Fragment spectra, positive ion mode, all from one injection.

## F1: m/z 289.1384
289.1391 / 100 [precursor], 242.0597 / 43, 84.0810 / 34 [C5H10N+], 271.1287 / 27 [C12H19N2O5+ (H2O lost)], 70.0655 / 26 [C4H8N+], 116.0708 / 22 [C5H10NO2+ (C7H11NO4 lost)], 185.0381 / 17, 217.0976 / 14 [C12H13N2O2+ (H8O4 lost)], 175.0867 / 13 [C10H11N2O+ (C2H10O5 lost)], 235.1077 / 10 [C12H15N2O3+ (3 H2O lost)], 253.1180 / 10 [C12H17N2O4+ (2 H2O lost)], 72.0811 / 10 [C4H10N+], 175.1193 / 10, 100.0758 / 10 [C5H10NO+ (C7H11NO5 lost)], 111.0442 / 10 [C6H7O2+ (C6H14N2O4 lost)], 130.0865 / 9 [C6H12NO2+ (C6H9NO4 lost)], 129.1023 / 8 [C6H13N2O+ (C6H8O5 lost)], 128.0707 / 8 [C6H10NO2+ (C6H11NO4 lost)], 189.1024 / 8 [C11H13N2O+ (CH8O5 lost)], 272.1083 / 8, 86.0603 / 7 [C4H8NO+], 193.0975 / 7 [C10H13N2O2+ (C2H8O4 lost)]
Annotation: Likely formula C12H20N2O6 ([M+H]+, ion C12H21N2O6+). This scan alone may not settle the call. Eluted at 22 s.

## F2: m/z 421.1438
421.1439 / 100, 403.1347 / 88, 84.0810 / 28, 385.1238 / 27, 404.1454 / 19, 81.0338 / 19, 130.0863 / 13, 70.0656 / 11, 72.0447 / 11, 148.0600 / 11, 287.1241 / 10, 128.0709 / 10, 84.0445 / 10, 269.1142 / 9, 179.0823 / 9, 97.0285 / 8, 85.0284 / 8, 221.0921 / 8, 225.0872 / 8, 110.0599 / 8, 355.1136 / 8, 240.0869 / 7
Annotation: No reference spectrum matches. Formula candidates: C16H25N2O11+ (score 0.81, explains 94%). If right, neutral C16H24N2O11, [M+H]+. Under C16H25N2O11+: fragment formulas: 403.1347 C16H23N2O10+, 385.1238 C16H21N2O9+, 355.1136 C15H19N2O8+, 287.1241 C12H19N2O6+, 269.1142 C12H17N2O5+, 240.0869 C11H14NO5+, 225.0872 C10H13N2O4+, 221.0921 C11H13N2O3+, 179.0823 C9H11N2O2+, 148.0600 C5H10NO4+, 130.0863 C6H12NO2+, 128.0709 C6H10NO2+, 110.0599 C6H8NO+, 97.0285 C5H5O2+, 85.0284 C4H5O2+, 84.0810 C5H10N+, 84.0445 C4H6NO+, 81.0338 C5H5O+, 72.0447 C3H6NO+, 70.0656 C4H8N+. Neutral losses: H2O to 403.1347, 2 H2O to 385.1238. Eluted at 20 s.

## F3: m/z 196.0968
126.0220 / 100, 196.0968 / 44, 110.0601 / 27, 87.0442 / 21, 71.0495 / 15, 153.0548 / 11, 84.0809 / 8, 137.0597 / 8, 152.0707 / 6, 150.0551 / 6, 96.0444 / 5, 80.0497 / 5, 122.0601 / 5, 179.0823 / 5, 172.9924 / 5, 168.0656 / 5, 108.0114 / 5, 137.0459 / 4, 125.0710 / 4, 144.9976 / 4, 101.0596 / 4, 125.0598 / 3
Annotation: Likely formula C10H13NO3 ([M+H]+, ion C10H14NO3+). Eluted at 25 s.

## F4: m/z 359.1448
84.0810 / 100 [C5H10N+], 70.0655 / 80 [C4H8N+], 306.0965 / 54 [C15H16NO6+ (2 H2O + NH3 lost)], 116.0707 / 49 [C5H10NO2+], 324.1071 / 44 [C15H18NO7+ (H2O + NH3 lost)], 167.0705 / 42 [C9H11O3+ (C6H12N2O5 lost)], 81.0337 / 40 [C5H5O+], 114.0663 / 36, 86.0966 / 31 [C5H12N+], 299.1239 / 28 [C13H19N2O6+ (C2H4O2 lost)], 282.0956 / 27, 130.0863 / 27 [C6H12NO2+], 72.0812 / 27 [C4H10N+], 269.1858 / 25, 359.1438 / 25 [precursor], 177.0547 / 23 [C10H9O3+ (C5H14N2O5 lost)], 264.0865 / 22 [C13H14NO5+ (C2H9NO3 lost)], 190.0862 / 21 [C11H12NO2+ (C4H11NO6 lost)], 100.0756 / 21 [C5H10NO+], 281.1126 / 20 [C13H17N2O5+ (C2H6O3 lost)], 187.1071 / 20 [C8H15N2O3+ (C7H8O5 lost)], 128.0711 / 18 [C6H10NO2+]
Annotation: Tentative composition C15H23N2O8+. Another ion of the same compound would help confirm this. Eluted at 24 s.

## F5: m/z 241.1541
241.1546 / 100 [precursor], 140.0343 / 38 [C6H6NO3+ (C6H15N lost)], 84.0809 / 14 [C5H10N+ (C7H11NO3 lost)], 72.0811 / 8 [C4H10N+ (C8H11NO3 lost)], 101.0597 / 6 [C5H9O2+ (C7H12N2O lost)], 224.0902 / 6, 180.1015 / 6 [C10H14NO2+ (C2H7NO lost)], 70.0655 / 6 [C4H8N+ (C8H13NO3 lost)], 166.0499 / 5, 196.0953 / 5, 152.0706 / 4 [C8H10NO2+ (C4H11NO lost)], 183.0762 / 4 [C8H11N2O3+ (C4H10 lost)], 195.0758 / 4, 110.0601 / 4 [C6H8NO+ (C6H13NO2 lost)], 194.0808 / 4, 223.1073 / 4, 178.0496 / 4, 224.0561 / 4, 108.0444 / 4 [C6H6NO+ (C6H15NO2 lost)], 55.0548 / 4 [C4H7+ (C8H14N2O3 lost)], 180.0660 / 4, 141.0379 / 3
Annotation: Tentative composition C12H21N2O3+. Eluted at 26 s.

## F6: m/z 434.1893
434.1895 / 100 [precursor], 169.0974 / 39 [C8H13N2O2+], 201.0693 / 24, 72.0811 / 19 [C4H10N+], 127.0867 / 16 [C6H11N2O+], 323.1570 / 12 [C12H27N4O2S2+ (C5H5NO2 lost)], 70.0655 / 8 [C4H8N+], 416.1790 / 7 [C17H30N5O3S2+ (H2O lost)], 306.1297 / 6 [C12H24N3O2S2+ (C5H8N2O2 lost)], 183.1130 / 5 [C9H15N2O2+], 240.1707 / 5 [C12H22N3O2+ (C5H10N2O2S2 lost)], 112.1121 / 5 [C7H14N+], 257.1972 / 5 [C12H25N4O2+ (C5H7NO2S2 lost)], 272.1424 / 4 [C12H22N3O2S+ (C5H10N2O2S lost)], 112.0394 / 4 [C5H6NO2+], 235.0569 / 4, 392.1791 / 4 [C15H30N5O3S2+ (C2H2O lost)], 84.0810 / 4 [C5H10N+], 159.0588 / 4 [C6H11N2OS+], 170.1011 / 3, 266.0988 / 3 [C9H20N3O2S2+ (C8H12N2O2 lost)], 374.1694 / 3
Annotation: Likely formula C17H31N5O4S2 ([M+H]+, ion C17H32N5O4S2+). Eluted at 25 s.

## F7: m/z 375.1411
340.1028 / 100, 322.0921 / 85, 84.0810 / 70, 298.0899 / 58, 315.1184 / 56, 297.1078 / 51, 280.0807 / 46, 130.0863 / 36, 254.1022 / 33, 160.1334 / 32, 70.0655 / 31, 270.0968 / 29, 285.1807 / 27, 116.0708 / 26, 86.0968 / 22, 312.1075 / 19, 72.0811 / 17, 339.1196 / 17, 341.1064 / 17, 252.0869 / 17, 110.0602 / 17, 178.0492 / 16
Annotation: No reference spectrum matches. Formula candidates: C15H23N2O9+ (score 0.26, explains 86%). Neutral losses: 2 H2O to 339.1196. Low-mass fragments fit 160.1334 C8H18NO2+, 130.0863 C6H12NO2+, 116.0708 C5H10NO2+, 110.0602 C6H8NO+, 86.0968 C5H12N+, 84.0810 C5H10N+, 72.0811 C4H10N+, 70.0655 C4H8N+. Eluted at 22 s.

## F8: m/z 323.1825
60.0561 / 100, 127.0867 / 40 [C6H11N2O+ (C8H12N4O2 lost)], 264.1342 / 20 [C13H18N3O3+ (CH5N3 lost)], 58.0657 / 8 [C3H8N+], 84.0810 / 8 [C5H10N+], 305.1123 / 7, 238.1552 / 6 [C12H20N3O2+ (C2H3N3O lost)], 219.0766 / 4, 265.1373 / 4, 176.0708 / 3, 130.0862 / 2, 101.1074 / 2, 150.0551 / 2
Annotation: Tentative composition C14H23N6O3+. Eluted at 23 s.

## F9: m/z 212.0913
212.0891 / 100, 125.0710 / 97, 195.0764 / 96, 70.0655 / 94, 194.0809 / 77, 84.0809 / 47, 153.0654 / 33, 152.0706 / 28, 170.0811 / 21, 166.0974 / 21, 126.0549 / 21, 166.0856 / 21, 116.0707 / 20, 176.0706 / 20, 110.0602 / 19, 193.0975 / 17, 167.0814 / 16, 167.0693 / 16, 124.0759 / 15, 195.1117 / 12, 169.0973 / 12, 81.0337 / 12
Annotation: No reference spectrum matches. No confident formula. Neutral losses: H2O to 194.0809, C2H2O to 170.0811, CH2O2 to 166.0856, C2H4O2 to 152.0706. Low-mass fragments fit 166.0974 C8H12N3O+, 124.0759 C7H10NO+, 116.0707 C5H10NO2+, 110.0602 C6H8NO+, 84.0809 C5H10N+, 81.0337 C5H5O+, 70.0655 C4H8N+. Eluted at 24 s.

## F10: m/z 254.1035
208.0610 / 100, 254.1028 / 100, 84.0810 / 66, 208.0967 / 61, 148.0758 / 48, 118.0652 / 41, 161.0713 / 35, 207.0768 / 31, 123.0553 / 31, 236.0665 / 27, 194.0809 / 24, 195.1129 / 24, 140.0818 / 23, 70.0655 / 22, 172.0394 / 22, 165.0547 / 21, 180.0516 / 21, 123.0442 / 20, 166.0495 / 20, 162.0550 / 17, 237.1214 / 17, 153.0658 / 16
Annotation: Likely calcium adduct ion: CaC7H19N4O2Na+. Eluted at 24 s.

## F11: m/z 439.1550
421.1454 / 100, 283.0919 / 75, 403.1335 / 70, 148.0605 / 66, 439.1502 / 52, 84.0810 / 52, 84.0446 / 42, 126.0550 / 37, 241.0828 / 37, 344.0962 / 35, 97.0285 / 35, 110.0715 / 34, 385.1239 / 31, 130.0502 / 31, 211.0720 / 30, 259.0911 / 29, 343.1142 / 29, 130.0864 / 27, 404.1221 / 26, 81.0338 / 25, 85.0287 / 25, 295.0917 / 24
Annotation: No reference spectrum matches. No confident formula. Neutral losses: H2O to 421.1454, 2 H2O to 403.1335, 3 H2O to 385.1239, C6H12O6 to 259.0911. Low-mass fragments fit 130.0864 C6H12NO2+, 130.0502 C5H8NO3+, 126.0550 C6H8NO2+, 97.0285 C5H5O2+, 85.0287 C4H5O2+, 84.0810 C5H10N+, 84.0446 C4H6NO+, 81.0338 C5H5O+. Eluted at 20 s.

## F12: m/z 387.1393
84.0810 / 100 [C5H10N+], 70.0656 / 69 [C4H8N+], 114.0663 / 41, 116.0708 / 40 [C5H10NO2+], 86.0603 / 39 [C4H8NO+], 86.0967 / 32 [C5H12N+], 81.0338 / 28 [C5H5O+], 339.1196 / 27 [C15H19N2O7+ (CH4O2 lost)], 72.0813 / 26 [C4H10N+], 144.0657 / 26 [C6H10NO3+], 130.0863 / 25 [C6H12NO2+], 129.1022 / 23 [C6H13N2O+], 110.0712 / 22, 84.0445 / 20 [C4H6NO+], 370.1501 / 19, 187.1080 / 18 [C8H15N2O3+], 179.1173 / 17 [C10H15N2O+], 134.0275 / 16, 253.0817 / 16 [C11H13N2O5+ (C5H10O4 lost)], 132.1021 / 15 [C6H14NO2+], 304.1646 / 15, 128.0705 / 15 [C6H10NO2+]
Annotation: Tentative composition C16H23N2O9+. The call may need more than this one scan. Eluted at 23 s.

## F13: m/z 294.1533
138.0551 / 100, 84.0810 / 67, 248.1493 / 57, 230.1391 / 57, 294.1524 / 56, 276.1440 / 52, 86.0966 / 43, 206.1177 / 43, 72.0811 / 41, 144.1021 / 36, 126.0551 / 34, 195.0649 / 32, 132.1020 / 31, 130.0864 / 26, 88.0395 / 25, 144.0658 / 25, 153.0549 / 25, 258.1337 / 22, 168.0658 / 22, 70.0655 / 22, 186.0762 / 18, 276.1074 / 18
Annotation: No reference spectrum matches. No confident formula. Neutral losses: H2O to 276.1440, CH2O2 to 248.1493. Low-mass fragments fit 144.1021 C7H14NO2+, 144.0658 C6H10NO3+, 138.0551 C7H8NO2+, 132.1020 C6H14NO2+, 130.0864 C6H12NO2+, 126.0551 C6H8NO2+, 88.0395 C3H6NO2+, 86.0966 C5H12N+, 84.0810 C5H10N+, 72.0811 C4H10N+, 70.0655 C4H8N+. Eluted at 23 s.

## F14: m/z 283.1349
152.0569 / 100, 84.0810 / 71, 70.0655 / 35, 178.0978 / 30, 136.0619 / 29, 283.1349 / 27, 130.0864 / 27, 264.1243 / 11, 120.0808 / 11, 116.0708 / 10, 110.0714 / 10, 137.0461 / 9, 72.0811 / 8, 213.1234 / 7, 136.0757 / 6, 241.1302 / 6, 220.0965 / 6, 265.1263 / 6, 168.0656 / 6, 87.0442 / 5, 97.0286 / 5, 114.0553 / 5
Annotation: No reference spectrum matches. No confident formula. Low-mass fragments fit 72.0811 C4H10N+, 70.0655 C4H8N+. Eluted at 22 s.

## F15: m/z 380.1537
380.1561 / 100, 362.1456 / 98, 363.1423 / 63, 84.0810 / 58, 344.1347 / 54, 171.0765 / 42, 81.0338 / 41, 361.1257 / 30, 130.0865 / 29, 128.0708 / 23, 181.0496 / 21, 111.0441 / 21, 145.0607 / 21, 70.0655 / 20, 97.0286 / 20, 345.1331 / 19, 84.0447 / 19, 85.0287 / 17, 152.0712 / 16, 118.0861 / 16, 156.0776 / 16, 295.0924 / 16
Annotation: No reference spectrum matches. No confident formula. Low-mass fragments fit 171.0765 C7H11N2O3+, 152.0712 C8H10NO2+, 145.0607 C5H9N2O3+, 130.0865 C6H12NO2+, 128.0708 C6H10NO2+, 118.0861 C5H12NO2+, 111.0441 C6H7O2+, 97.0286 C5H5O2+, 85.0287 C4H5O2+, 84.0810 C5H10N+, 84.0447 C4H6NO+, 81.0338 C5H5O+, 70.0655 C4H8N+. Eluted at 20 s.

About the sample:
Organism: Mus musculus
Acquired on: Q Exactive
Preparation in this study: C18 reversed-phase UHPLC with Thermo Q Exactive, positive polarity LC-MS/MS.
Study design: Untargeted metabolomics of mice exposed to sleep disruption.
Strain: C57BL/6N
Treatment: sleep disruption (group not specified)
Method: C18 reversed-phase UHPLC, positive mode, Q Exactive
Title: ONR MouseStudy
Accession: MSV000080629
